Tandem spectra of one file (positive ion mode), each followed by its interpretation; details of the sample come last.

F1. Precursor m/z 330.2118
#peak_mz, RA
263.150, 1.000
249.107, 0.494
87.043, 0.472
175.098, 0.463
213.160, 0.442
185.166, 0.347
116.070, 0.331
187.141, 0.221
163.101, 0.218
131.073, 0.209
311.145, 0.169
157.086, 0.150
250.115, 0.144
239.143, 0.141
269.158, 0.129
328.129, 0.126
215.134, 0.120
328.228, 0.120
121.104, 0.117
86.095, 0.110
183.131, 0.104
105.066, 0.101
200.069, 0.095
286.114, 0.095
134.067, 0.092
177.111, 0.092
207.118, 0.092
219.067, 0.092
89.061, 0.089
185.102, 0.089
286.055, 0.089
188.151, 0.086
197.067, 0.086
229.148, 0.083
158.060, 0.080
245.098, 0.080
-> Low-mass fragments fit 116.070 C5H10NO2+, 87.043 C4H7O2+, 86.095 C5H12N+. No formula scored well. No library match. Eluted at 144 s.

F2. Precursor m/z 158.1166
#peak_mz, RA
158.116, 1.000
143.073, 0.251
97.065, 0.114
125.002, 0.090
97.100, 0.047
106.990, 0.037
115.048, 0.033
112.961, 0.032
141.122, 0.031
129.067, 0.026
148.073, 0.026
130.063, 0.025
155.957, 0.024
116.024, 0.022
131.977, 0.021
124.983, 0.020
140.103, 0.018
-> The ion is C8H16NO2+. Eluted at 144 s.

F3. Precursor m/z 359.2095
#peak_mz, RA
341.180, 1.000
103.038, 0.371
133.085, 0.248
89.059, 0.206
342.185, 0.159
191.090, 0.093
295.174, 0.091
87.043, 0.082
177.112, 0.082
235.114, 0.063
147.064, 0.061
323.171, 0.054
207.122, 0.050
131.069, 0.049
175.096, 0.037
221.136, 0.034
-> Probably not a sample metabolite as such: magnesium adduct ion, MgC17H35O4S+. Eluted at 148 s.

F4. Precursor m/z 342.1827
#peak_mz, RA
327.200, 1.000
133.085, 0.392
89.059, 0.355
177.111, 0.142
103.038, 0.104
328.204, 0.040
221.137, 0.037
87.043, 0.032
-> Probably not a sample metabolite as such: magnesium adduct ion, MgC18H28N3S+. Eluted at 149 s.

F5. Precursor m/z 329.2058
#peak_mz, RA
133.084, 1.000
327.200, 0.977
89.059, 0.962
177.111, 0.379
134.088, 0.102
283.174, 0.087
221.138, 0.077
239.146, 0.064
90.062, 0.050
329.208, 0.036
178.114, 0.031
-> [M+H]+ of C14H30O8; a weak lead is heptaethylene glycol, OCCOCCOCCOCCOCCOCCOCCO or something close to it. The selected precursor is its M+2 isotope peak. Eluted at 149 s.

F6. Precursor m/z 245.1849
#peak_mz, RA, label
86.095, 1.000, C5H12N+
245.183, 0.392, C12H25N2O3+ precursor
132.099, 0.060, C6H14NO2+
178.130, 0.034, 
185.023, 0.033, 
194.114, 0.032, 
-> Ion C12H25N2O3+, likely [M+H]+ of C12H24N2O3; structure open. Eluted at 151 s.
Candidates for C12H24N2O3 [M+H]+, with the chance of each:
0.30 Leucylleucine, CC(C)CC(N)C(=O)NC(CC(C)C)C(=O)O
0.04 H-Leu-Ile-OH, CCC(C)C(NC(=O)C(N)CC(C)C)C(=O)O
0.03 H-Ile-Leu-OH, CCC(C)C(N)C(=O)NC(CC(C)C)C(=O)O
0.63 other

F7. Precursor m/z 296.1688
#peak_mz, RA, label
279.143, 1.000, C12H23O7+ (NH3 lost)
296.167, 0.741, C12H26NO7+ precursor
103.037, 0.652, C4H7O3+
191.091, 0.436, C8H15O5+
133.085, 0.326, C6H13O3+
251.151, 0.283, 
175.093, 0.198, 
180.103, 0.195, C10H14NO2+
120.077, 0.180, 
87.039, 0.162, 
177.112, 0.159, C8H17O4+
89.058, 0.143, C4H9O2+
279.088, 0.134, 
280.142, 0.128, 
115.082, 0.101, 
82.036, 0.098, 
126.054, 0.098, 
235.112, 0.098, 
195.005, 0.094, 
237.073, 0.091, 
249.141, 0.091, 
223.007, 0.088, 
245.034, 0.085, 
90.062, 0.082, 
218.039, 0.079, 
129.091, 0.076, C7H13O2+
147.062, 0.076, 
185.058, 0.076, 
294.139, 0.076, 
124.038, 0.073, 
166.117, 0.073, 
175.115, 0.073, 
215.104, 0.073, 
236.132, 0.073, 
277.076, 0.073, 
216.098, 0.070, 
-> Ion formula probably C12H26NO7+. This spectrum alone may not be enough to confirm it. Eluted at 152 s.

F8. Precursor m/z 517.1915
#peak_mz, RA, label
437.237, 1.000, C18H38NaO10+ (SO3 lost)
438.245, 0.226, 
231.126, 0.185, 
515.218, 0.118, 
346.109, 0.111, 
276.151, 0.102, 
326.175, 0.102, 
208.098, 0.099, 
465.221, 0.085, 
474.162, 0.079, 
280.170, 0.076, 
458.272, 0.076, 
474.682, 0.076, 
383.117, 0.074, C12H24NaO12+
438.131, 0.074, 
193.059, 0.072, 
154.064, 0.069, 
156.093, 0.065, 
190.966, 0.065, CH3O11+
231.175, 0.065, 
425.050, 0.065, 
478.969, 0.065, 
214.158, 0.062, 
129.051, 0.060, C4H10NaO3+
231.955, 0.060, 
425.113, 0.060, 
325.118, 0.058, 
104.961, 0.055, H2NaO3S+
168.059, 0.055, 
210.089, 0.055, 
361.944, 0.055, 
145.103, 0.053, C8H17S+
163.109, 0.053, 
257.970, 0.053, 
305.144, 0.053, 
321.072, 0.053, 
-> Ion formula probably C18H38NaO13S+. This ion alone may not settle the call. Eluted at 152 s.

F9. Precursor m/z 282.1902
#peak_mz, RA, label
282.192, 1.000, C12H28NO6+ precursor
89.058, 0.431, C4H9O2+
265.160, 0.159, C12H25O6+ (NH3 lost)
177.111, 0.143, C8H17O4+
133.086, 0.119, C6H13O3+
87.044, 0.098, C4H7O2+
123.055, 0.070, 
221.137, 0.063, C10H21O5+ (C2H7NO lost)
165.054, 0.058, 
165.128, 0.058, C11H17O+
125.095, 0.054, C8H13O+
79.052, 0.051, C6H7+
80.994, 0.051, 
242.154, 0.049, 
266.100, 0.049, 
137.058, 0.043, C8H9O2+
156.142, 0.043, 
160.062, 0.042, 
168.065, 0.042, 
241.079, 0.042, 
263.111, 0.040, 
91.073, 0.039, C4H11O2+
193.088, 0.039, 
163.044, 0.037, 
219.963, 0.037, 
90.061, 0.036, 
193.003, 0.036, 
84.077, 0.031, 
138.090, 0.031, C8H12NO+
213.994, 0.031, 
167.116, 0.030, 
239.077, 0.030, 
204.109, 0.028, 
235.141, 0.028, 
244.932, 0.028, 
254.997, 0.028, 
-> Ion formula probably C12H28NO6+. Eluted at 153 s.

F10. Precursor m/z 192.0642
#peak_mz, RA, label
146.059, 1.000, C9H8NO+ (CH2O2 lost)
174.054, 0.402, C10H8NO2+ (H2O lost)
192.064, 0.225, C10H10NO3+ precursor
128.050, 0.109, C9H6N+ (CH2O2 + H2O lost)
147.062, 0.066, 
132.044, 0.051, C8H6NO+ (piece *C1C(O)=Nc2ccccc21)
175.061, 0.034, 
-> [M+H]+ of C10H9NO3, probably (2-oxo-2,3-dihydro-1H-indol-3-yl)acetic acid, O=C(O)CC1C(O)=Nc2ccccc21. Eluted at 153 s.
Candidates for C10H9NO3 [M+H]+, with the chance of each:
0.78 (2-oxo-2,3-dihydro-1H-indol-3-yl)acetic acid, O=C(O)CC1C(O)=Nc2ccccc21
0.03 4-hydroxy-1,2-dihydroquinoline-2-carboxylic acid, O=C(O)C1C=C(O)c2ccccc2N1
0.19 other

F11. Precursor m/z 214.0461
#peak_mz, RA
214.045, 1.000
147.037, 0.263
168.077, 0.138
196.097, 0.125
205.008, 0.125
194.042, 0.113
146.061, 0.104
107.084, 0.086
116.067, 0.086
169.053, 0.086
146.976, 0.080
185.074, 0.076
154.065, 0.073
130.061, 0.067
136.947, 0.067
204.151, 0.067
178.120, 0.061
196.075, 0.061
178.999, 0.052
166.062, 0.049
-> The ion is C10H9NNaO3+. This ion alone may not settle the call. Eluted at 154 s.

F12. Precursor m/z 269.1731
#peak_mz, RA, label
269.173, 1.000, C15H25O4+ precursor
193.121, 0.425, C12H17O2+ (C3H8O2 lost)
251.164, 0.309, C15H23O3+ (H2O lost)
233.154, 0.297, C15H21O2+ (2 H2O lost)
163.149, 0.275, 
145.101, 0.262, C11H13+
179.108, 0.228, 
91.051, 0.203, 
163.070, 0.175, 
173.097, 0.175, 
173.130, 0.169, C13H17+ (C2H8O4 lost)
133.100, 0.159, C10H13+
206.156, 0.153, 
136.122, 0.150, 
185.117, 0.128, C10H17O3+ (C5H8O lost)
215.142, 0.125, C15H19O+ (3 H2O lost)
151.111, 0.122, C10H15O+
191.139, 0.119, 
127.031, 0.116, 
175.108, 0.116, 
93.069, 0.112, C7H9+
105.069, 0.112, C8H9+
143.086, 0.112, C11H11+
147.116, 0.112, C11H15+
135.116, 0.109, C10H15+
159.118, 0.103, 
209.110, 0.100, 
234.150, 0.100, 
107.080, 0.094, 
149.097, 0.094, C10H13O+
161.071, 0.094, 
131.083, 0.091, C10H11+
191.117, 0.091, 
109.065, 0.088, C7H9O+
196.137, 0.088, 
125.094, 0.081, C8H13O+
-> Ion C15H25O4+, likely [M+H]+ of C15H24O4; structure open. Eluted at 155 s.

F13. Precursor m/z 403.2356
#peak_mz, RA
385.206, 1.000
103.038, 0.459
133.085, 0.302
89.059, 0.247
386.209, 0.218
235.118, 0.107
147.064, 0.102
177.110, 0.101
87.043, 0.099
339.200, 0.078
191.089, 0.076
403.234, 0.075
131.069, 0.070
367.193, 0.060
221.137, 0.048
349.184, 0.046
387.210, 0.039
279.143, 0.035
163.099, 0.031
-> Probably not a sample metabolite as such: magnesium adduct ion, MgC14H36N4O6Na+. Eluted at 158 s.

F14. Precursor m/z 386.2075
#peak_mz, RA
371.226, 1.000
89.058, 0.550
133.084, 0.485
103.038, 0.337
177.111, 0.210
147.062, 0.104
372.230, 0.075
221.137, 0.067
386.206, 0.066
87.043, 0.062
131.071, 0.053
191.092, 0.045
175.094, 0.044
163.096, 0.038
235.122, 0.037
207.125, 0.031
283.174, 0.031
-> Low-mass fragments fit 103.038 C4H7O3+, 89.058 C4H9O2+, 87.043 C4H7O2+. Often a marker: 89.058 (polyethylene glycol unit); isomers are possible. No formula scored well. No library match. Eluted at 158 s.

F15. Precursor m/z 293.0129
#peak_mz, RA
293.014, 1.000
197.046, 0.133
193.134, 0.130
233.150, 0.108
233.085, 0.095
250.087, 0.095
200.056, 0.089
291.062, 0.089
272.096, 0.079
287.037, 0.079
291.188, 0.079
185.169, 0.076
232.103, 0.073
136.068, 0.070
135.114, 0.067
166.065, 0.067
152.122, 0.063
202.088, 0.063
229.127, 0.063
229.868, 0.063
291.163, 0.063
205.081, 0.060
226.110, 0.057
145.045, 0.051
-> The ion is C9H10N4NaO2S2+. This ion alone may not settle the call. Eluted at 159 s.

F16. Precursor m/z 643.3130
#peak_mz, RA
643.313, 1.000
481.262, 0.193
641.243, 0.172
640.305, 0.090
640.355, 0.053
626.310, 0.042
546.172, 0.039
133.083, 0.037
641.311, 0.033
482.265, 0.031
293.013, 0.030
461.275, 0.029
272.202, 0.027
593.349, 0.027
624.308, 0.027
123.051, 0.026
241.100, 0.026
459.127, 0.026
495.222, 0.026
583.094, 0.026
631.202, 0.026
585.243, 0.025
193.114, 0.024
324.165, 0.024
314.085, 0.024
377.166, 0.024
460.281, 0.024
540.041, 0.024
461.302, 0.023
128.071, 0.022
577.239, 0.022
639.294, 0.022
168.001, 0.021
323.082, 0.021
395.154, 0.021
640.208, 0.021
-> Ion formula probably C26H52NaO16+. A better scan would help confirm this. Eluted at 159 s.

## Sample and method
Sample origin: Homo sapiens
MS platform: maXis
Study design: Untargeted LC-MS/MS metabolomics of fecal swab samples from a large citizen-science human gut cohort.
Clinical group: healthy
Extract: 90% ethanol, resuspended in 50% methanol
Material: feces
Data set: AmericanGut3K dataset
MassIVE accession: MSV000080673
